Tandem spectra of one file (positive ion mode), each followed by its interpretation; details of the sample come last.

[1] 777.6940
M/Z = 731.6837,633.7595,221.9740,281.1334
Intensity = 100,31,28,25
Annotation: Ion formula C47H94NaO6+; adduct and structure open. This scan alone may not settle the call. tR 554 s. CE 20.

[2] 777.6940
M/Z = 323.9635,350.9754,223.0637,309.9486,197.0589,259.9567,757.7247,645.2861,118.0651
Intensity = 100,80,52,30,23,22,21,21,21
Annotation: Ion formula C47H94NaO6+; adduct and structure open. This scan alone may not settle the call. Some main peaks are unassigned, so the spectrum may be mixed. tR 555 s. CE 40.

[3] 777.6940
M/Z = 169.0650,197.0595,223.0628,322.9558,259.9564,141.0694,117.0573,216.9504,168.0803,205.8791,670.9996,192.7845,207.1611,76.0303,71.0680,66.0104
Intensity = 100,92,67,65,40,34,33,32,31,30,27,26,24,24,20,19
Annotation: Ion formula C47H94NaO6+; adduct and structure open. This scan alone may not settle the call. Some main peaks are unassigned, so the spectrum may be mixed. tR 555 s. CE 60.

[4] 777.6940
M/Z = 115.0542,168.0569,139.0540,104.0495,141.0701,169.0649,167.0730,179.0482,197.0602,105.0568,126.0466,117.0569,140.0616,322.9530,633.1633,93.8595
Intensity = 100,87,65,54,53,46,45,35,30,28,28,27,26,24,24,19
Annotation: Ion formula C47H94NaO6+; adduct and structure open. This scan alone may not settle the call. tR 555 s. CE 80.

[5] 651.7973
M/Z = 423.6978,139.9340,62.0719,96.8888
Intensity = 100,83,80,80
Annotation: Reads as inorganic or metal-containing ion. (p = 0.65). tR 555 s. CE 80.

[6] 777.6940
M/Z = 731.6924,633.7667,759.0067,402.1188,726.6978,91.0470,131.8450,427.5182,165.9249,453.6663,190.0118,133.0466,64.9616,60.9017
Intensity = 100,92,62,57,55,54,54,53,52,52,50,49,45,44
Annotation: Ion formula C47H94NaO6+; adduct and structure open. This scan alone may not settle the call. Some main peaks are unassigned, so the spectrum may be mixed. tR 555 s. CE 20.

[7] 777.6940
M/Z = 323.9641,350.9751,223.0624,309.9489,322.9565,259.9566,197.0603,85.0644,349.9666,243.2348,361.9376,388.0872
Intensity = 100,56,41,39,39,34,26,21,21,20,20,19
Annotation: Ion formula C47H94NaO6+; adduct and structure open. This scan alone may not settle the call. Some main peaks are unassigned, so the spectrum may be mixed. tR 555 s. CE 40.

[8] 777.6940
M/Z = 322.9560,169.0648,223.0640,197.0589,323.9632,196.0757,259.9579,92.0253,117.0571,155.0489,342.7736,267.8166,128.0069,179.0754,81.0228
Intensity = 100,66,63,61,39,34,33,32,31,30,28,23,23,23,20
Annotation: Ion formula C47H94NaO6+; adduct and structure open. This scan alone may not settle the call. Some main peaks are unassigned, so the spectrum may be mixed. tR 555 s. CE 60.

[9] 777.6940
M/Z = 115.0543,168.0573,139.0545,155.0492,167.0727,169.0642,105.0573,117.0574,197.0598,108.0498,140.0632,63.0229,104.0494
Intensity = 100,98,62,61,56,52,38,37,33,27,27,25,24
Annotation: Ion formula C47H94NaO6+; adduct and structure open. This scan alone may not settle the call. tR 555 s. CE 80.

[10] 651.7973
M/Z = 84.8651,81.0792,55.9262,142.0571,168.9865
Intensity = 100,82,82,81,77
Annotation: Reads as inorganic or metal-containing ion. (p = 0.65). tR 556 s. CE 40.

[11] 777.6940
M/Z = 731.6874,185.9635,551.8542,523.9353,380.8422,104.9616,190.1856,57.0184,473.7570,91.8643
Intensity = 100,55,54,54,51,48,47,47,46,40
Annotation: Ion formula C47H94NaO6+; adduct and structure open. This scan alone may not settle the call. Some main peaks are unassigned, so the spectrum may be mixed. tR 556 s. CE 20.

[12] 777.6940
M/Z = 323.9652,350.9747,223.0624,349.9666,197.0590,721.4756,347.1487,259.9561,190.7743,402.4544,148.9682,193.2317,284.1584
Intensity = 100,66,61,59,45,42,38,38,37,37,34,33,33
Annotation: Ion formula C47H94NaO6+; adduct and structure open. This scan alone may not settle the call. Some main peaks are unassigned, so the spectrum may be mixed. tR 556 s. CE 40.

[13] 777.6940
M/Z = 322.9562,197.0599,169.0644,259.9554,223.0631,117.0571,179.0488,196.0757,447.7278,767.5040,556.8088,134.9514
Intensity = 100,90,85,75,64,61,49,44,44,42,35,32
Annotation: Ion formula C47H94NaO6+; adduct and structure open. This scan alone may not settle the call. Some main peaks are unassigned, so the spectrum may be mixed. tR 556 s. CE 60.

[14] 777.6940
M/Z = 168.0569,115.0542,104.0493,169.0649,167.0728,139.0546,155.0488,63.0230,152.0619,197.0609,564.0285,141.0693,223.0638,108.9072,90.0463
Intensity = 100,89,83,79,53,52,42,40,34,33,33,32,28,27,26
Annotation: Ion formula C47H94NaO6+; adduct and structure open. This scan alone may not settle the call. tR 556 s. CE 80.

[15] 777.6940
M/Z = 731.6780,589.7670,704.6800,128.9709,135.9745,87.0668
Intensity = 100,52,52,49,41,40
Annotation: Ion formula C47H94NaO6+; adduct and structure open. This scan alone may not settle the call. Some main peaks are unassigned, so the spectrum may be mixed. tR 556 s. CE 20.

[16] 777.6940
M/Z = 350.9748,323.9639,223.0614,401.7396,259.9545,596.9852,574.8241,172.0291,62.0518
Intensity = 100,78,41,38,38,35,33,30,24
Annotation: Ion formula C47H94NaO6+; adduct and structure open. This scan alone may not settle the call. Some main peaks are unassigned, so the spectrum may be mixed. tR 556 s. CE 40.

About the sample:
MS platform: Thermo Q Exactive Orbitrap
Run type: standard
Material: 3,5,3',5'-L-tetraiodothyronine (T4)
Dose: 2nM
Run details: chromatography: Reversed phase; Merck Supelco Ascentis Express C18 (150 x 2.1mm,2.7um); standard: 2nM 3,5,3’5’-L-tetraiodothyronine
Dataset: Spectral information for 3,5,3’-L-triiodothyronine (T3) and 3,5,3’5’-L-tetraiodothyronine (T4) from synthetic standards
